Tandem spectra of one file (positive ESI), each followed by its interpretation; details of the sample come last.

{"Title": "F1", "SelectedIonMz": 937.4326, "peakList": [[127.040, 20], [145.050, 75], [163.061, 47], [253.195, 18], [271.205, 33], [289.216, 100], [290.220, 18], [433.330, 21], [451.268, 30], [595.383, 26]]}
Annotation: Ion formula probably C45H70NaO19+. This ion alone may not settle the call. Confidence 0.64. Elutes at 188 s.

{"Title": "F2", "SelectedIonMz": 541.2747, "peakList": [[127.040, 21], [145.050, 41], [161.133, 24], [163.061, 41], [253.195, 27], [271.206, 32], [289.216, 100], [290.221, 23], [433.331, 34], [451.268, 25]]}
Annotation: By mass alone: 161.133 C12H17+. Ranked ion formulas (unconfirmed): C26H41N2O10+ 0.09. Elutes at 191 s.

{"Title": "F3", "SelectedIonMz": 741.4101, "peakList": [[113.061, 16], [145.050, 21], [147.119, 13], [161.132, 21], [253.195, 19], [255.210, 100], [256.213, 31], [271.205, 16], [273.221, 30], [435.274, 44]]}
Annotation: Ion formula probably C38H61O14+. Confidence 0.67. Elutes at 203 s.

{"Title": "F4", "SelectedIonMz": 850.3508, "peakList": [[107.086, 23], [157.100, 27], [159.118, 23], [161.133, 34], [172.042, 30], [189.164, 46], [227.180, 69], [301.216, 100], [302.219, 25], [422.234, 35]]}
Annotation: By mass alone: 159.118 C12H15+, 107.086 C8H11+. Elutes at 215 s.

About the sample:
Species: Capsicum annuum
Mass spectrometer: maXis
Method: maXis QTOF, C18, positive mode
Material: fresh fruit
Dataset: 3D Nightshade MaXis
Accession: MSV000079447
